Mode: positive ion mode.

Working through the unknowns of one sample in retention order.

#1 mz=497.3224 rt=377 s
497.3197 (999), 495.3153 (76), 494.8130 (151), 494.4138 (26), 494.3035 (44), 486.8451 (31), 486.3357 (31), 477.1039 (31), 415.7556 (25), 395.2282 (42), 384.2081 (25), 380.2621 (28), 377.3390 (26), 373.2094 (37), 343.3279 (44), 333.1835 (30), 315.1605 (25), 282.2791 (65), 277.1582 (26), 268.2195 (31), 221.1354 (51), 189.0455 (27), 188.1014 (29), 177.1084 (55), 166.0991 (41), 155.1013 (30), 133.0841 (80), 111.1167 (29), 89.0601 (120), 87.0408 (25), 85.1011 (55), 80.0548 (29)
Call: Low-mass fragments fit 111.1167 C8H15+, 89.0601 C4H9O2+, 85.1011 C6H13+. Commonly read as 89.0601 (polyethylene glycol unit), though other structures fit. No confident formula. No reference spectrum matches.

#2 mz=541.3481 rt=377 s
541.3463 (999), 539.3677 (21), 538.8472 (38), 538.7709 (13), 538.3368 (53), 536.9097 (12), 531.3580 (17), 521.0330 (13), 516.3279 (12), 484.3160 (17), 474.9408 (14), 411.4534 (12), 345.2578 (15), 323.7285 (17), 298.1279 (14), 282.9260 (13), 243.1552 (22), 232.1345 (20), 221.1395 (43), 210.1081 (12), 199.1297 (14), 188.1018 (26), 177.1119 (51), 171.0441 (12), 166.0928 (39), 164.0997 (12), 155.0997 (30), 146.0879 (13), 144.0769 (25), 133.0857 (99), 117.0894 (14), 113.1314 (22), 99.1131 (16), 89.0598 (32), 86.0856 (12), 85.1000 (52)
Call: Low-mass fragments fit 133.0857 C6H13O3+, 89.0598 C4H9O2+. Commonly read as 133.0857 (polyethylene glycol unit), 89.0598 (polyethylene glycol unit), though other structures fit. No confident formula. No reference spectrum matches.

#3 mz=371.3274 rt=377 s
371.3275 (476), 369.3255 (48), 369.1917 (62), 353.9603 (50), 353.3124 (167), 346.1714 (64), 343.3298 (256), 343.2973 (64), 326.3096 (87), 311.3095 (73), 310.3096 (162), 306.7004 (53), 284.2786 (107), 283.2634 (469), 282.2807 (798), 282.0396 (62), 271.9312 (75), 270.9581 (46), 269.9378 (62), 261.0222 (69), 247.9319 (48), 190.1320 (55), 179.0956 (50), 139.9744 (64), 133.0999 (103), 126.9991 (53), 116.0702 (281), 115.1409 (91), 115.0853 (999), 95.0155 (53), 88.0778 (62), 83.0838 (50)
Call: Best ion formula, uncertain: C21H43N2O3+. A better scan would help confirm this.

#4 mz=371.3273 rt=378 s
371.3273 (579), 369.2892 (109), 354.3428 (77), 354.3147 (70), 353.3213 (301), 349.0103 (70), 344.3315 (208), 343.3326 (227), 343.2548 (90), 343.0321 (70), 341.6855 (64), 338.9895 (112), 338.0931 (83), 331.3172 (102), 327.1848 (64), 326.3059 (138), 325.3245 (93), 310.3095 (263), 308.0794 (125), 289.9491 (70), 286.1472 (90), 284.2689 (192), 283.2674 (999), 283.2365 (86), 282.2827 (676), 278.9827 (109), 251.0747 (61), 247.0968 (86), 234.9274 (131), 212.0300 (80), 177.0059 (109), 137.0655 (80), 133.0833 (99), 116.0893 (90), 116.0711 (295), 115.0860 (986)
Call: Best ion formula, uncertain: C21H43N2O3+. A better scan would help confirm this.

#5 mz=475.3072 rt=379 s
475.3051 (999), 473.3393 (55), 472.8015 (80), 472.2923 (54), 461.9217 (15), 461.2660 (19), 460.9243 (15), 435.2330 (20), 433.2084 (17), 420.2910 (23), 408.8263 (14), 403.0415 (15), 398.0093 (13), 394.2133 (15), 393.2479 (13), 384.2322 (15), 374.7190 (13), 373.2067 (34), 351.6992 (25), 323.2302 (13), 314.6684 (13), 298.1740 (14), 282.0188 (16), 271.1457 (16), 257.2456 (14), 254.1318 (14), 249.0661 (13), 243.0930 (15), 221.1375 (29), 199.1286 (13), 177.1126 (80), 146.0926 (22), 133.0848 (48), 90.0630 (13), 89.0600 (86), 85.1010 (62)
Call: Low-mass fragments fit 89.0600 C4H9O2+, 85.1010 C6H13+. Commonly read as 89.0600 (polyethylene glycol unit), though other structures fit. No confident formula. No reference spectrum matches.

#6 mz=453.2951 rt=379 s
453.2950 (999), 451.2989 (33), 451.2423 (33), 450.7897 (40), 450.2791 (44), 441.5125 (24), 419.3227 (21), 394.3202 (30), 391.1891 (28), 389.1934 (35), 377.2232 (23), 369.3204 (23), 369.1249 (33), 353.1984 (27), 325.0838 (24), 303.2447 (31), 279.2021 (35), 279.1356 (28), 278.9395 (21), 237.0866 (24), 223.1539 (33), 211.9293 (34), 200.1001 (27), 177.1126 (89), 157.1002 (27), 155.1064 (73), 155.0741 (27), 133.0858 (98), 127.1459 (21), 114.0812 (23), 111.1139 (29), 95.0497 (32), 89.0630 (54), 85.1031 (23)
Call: Low-mass fragments fit 157.1002 C12H13+, 155.1064 C9H15O2+, 133.0858 C6H13O3+, 95.0497 C6H7O+. Commonly read as 133.0858 (polyethylene glycol unit), though other structures fit. No confident formula. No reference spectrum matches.

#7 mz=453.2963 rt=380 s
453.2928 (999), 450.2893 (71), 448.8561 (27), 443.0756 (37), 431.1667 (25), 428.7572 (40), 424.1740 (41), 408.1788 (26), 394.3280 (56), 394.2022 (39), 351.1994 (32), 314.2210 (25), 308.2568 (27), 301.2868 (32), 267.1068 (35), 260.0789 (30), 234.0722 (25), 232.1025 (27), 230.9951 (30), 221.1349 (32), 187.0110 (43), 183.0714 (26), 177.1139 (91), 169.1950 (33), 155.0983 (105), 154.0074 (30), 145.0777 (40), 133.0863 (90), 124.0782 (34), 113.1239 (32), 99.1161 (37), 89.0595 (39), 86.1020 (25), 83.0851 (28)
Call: Low-mass fragments fit 169.1950 C12H25+, 133.0863 C6H13O3+, 99.1161 C7H15+, 89.0595 C4H9O2+, 83.0851 C6H11+. Commonly read as 133.0863 (polyethylene glycol unit), 89.0595 (polyethylene glycol unit), though other structures fit. No confident formula. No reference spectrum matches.

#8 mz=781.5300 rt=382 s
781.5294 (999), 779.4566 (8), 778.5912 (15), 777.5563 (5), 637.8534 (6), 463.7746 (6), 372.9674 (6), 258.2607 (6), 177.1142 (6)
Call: Best ion formula, uncertain: C38H78NaO14+. This ion alone may not settle the call.

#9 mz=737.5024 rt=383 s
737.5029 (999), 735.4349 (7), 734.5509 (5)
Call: Best ion formula, uncertain: C36H74NaO13+. A better scan would help confirm this.

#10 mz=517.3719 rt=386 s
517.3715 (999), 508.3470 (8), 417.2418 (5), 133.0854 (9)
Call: Best ion formula, uncertain: C26H54NaO8+. A better scan would help confirm this.

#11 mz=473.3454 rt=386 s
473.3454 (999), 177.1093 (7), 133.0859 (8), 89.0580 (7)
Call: Best ion formula, uncertain: C24H50NaO7+. A better scan would help confirm this.

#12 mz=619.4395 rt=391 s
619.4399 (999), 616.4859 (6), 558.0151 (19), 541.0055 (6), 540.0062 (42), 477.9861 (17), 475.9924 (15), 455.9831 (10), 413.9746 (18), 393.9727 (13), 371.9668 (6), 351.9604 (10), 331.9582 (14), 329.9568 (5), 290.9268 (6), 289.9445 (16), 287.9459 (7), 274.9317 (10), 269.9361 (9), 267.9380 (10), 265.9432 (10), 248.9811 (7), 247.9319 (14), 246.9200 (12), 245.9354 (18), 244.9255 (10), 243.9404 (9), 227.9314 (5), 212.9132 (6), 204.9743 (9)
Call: Best ion formula, uncertain: C31H64NaO10+. This ion alone may not settle the call.

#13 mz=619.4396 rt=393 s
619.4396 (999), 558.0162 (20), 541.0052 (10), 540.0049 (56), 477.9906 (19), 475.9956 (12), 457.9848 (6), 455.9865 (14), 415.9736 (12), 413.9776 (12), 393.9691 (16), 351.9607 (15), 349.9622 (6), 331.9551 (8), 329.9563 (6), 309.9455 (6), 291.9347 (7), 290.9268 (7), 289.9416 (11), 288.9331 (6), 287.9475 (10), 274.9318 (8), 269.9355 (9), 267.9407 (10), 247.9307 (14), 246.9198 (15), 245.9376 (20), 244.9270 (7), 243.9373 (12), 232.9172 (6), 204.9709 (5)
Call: Best ion formula, uncertain: C31H64NaO10+. This ion alone may not settle the call.

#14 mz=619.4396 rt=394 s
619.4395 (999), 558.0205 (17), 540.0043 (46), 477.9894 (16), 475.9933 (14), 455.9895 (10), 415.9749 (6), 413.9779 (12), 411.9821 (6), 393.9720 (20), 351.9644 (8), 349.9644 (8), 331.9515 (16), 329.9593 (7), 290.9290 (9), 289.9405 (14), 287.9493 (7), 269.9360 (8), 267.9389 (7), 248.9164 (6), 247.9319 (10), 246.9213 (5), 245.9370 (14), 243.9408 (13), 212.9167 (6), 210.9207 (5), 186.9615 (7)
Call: Composition C31H64NaO10+; not identified further. This ion alone may not settle the call.

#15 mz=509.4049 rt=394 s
509.4016 (590, C27H57O8+ (precursor)), 506.4209 (46), 465.3766 (59, C25H53O7+ (C2H4O lost)), 460.9138 (49), 390.3089 (46), 328.2063 (131), 327.2038 (999), 316.3295 (41), 315.2990 (97), 283.1638 (44), 271.2660 (98), 271.2406 (51, C20H31+), 254.1910 (63), 241.1416 (41), 239.1482 (54, C10H23O6+), 238.1685 (53), 232.1288 (36), 227.2375 (35), 221.1416 (167), 218.8555 (42), 210.1142 (37), 188.1031 (53), 183.2093 (127), 177.1121 (436), 170.0955 (36), 133.0855 (691), 127.1464 (35), 117.0932 (73), 113.1341 (67), 113.0699 (62), 111.1168 (37), 100.1205 (35), 99.1153 (100), 98.9909 (45), 89.0594 (644), 85.0993 (55)
Call: Best ion formula, uncertain: C27H57O8+. A better scan would help confirm this.

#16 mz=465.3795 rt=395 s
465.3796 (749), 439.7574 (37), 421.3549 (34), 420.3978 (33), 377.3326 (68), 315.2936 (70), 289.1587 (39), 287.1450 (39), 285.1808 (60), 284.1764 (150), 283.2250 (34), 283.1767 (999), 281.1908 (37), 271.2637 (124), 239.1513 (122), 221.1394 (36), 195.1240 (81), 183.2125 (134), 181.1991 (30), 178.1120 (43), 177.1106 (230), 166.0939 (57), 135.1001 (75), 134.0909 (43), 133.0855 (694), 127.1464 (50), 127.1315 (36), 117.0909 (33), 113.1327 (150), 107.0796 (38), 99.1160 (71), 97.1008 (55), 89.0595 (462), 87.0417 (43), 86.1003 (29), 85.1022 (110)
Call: Best ion formula, uncertain: C25H53O7+. A better scan would help confirm this.
